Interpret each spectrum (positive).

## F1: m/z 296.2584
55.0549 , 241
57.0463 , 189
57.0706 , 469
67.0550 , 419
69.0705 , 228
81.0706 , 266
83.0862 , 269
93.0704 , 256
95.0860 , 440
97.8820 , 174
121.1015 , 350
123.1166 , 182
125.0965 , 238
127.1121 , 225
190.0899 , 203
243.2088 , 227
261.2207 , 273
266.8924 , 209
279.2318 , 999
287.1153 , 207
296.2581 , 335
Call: The ion is C18H34NO2+. Collision energy 30.
Peak formulas, by exact mass: m/z 55.0549 C4H7+; m/z 57.0706 C4H9+; m/z 67.0550 C5H7+; m/z 69.0705 C5H9+; m/z 81.0706 C6H9+; m/z 83.0862 C6H11+; m/z 93.0704 C7H9+; m/z 95.0860 C7H11+; m/z 121.1015 C9H13+; m/z 123.1166 C9H15+; m/z 125.0965 C8H13O+; m/z 127.1121 C8H15O+; m/z 296.2581 precursor

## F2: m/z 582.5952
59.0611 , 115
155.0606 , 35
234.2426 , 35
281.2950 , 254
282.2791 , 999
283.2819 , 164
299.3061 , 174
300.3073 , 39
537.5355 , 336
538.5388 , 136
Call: Best ion formula, uncertain: C36H76N3O2+. Collision energy 30.

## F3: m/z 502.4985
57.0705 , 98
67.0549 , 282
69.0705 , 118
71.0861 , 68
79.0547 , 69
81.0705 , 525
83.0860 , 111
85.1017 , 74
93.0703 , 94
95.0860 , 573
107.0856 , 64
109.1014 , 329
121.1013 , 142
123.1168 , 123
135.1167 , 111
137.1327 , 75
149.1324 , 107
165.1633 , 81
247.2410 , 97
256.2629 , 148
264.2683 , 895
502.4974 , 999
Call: Best ion formula, uncertain: C34H64NO+. Collision energy 30.
Peak formulas, by exact mass: m/z 57.0705 C4H9+; m/z 67.0549 C5H7+; m/z 69.0705 C5H9+; m/z 71.0861 C5H11+; m/z 79.0547 C6H7+; m/z 81.0705 C6H9+; m/z 83.0860 C6H11+; m/z 85.1017 C6H13+; m/z 93.0703 C7H9+; m/z 95.0860 C7H11+; m/z 107.0856 C8H11+; m/z 109.1014 C8H13+; m/z 121.1013 C9H13+; m/z 123.1168 C9H15+; m/z 135.1167 C10H15+; m/z 137.1327 C10H17+; m/z 149.1324 C11H17+; m/z 502.4974 precursor

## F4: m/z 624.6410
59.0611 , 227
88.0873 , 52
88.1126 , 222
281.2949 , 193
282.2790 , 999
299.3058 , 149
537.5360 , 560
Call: Small ions: 88.1126 C5H14N+, 88.0873 C3H10N3+. No confident formula. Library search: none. Collision energy 30.

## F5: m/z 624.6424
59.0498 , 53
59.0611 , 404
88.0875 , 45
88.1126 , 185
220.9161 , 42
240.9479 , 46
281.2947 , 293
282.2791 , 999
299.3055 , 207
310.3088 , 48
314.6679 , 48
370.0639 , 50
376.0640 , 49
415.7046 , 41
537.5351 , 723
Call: Small ions: 88.1126 C5H14N+, 59.0498 C3H7O+. No confident formula. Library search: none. Collision energy 30.

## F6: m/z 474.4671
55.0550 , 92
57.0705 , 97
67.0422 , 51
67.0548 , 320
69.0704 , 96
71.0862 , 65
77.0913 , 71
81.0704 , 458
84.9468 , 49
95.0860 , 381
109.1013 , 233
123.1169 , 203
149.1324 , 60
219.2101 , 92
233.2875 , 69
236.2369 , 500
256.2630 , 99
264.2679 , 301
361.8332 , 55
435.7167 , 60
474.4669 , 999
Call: The ion is C32H60NO+. Collision energy 30.
Peak formulas, by exact mass: m/z 55.0550 C4H7+; m/z 57.0705 C4H9+; m/z 67.0548 C5H7+; m/z 69.0704 C5H9+; m/z 71.0862 C5H11+; m/z 81.0704 C6H9+; m/z 95.0860 C7H11+; m/z 109.1013 C8H13+; m/z 123.1169 C9H15+; m/z 149.1324 C11H17+; m/z 474.4669 precursor

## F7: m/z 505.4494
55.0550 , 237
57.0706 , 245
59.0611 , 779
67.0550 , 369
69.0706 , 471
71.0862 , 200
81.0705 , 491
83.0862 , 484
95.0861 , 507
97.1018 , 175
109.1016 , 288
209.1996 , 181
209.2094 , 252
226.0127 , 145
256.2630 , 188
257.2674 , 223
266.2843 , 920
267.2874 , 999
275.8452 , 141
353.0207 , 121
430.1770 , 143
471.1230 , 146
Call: Small ions: 109.1016 C8H13+, 97.1018 C7H13+, 95.0861 C7H11+, 83.0862 C6H11+, 81.0705 C6H9+, 71.0862 C5H11+, 69.0706 C5H9+. No confident formula. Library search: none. Collision energy 30.

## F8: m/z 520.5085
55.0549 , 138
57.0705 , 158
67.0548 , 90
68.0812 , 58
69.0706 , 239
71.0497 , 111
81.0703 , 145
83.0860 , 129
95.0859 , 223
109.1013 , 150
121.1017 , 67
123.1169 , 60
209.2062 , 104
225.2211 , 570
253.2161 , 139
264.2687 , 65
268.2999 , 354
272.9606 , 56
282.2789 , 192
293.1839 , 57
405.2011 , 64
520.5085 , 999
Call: Best ion formula, uncertain: C34H66NO2+. Collision energy 30.
Peak formulas, by exact mass: m/z 55.0549 C4H7+; m/z 57.0705 C4H9+; m/z 67.0548 C5H7+; m/z 69.0706 C5H9+; m/z 71.0497 C4H7O+; m/z 81.0703 C6H9+; m/z 83.0860 C6H11+; m/z 95.0859 C7H11+; m/z 109.1013 C8H13+; m/z 121.1017 C9H13+; m/z 123.1169 C9H15+; m/z 225.2211 C15H29O+; m/z 264.2687 C18H34N+; m/z 268.2999 C18H38N+; m/z 520.5085 precursor
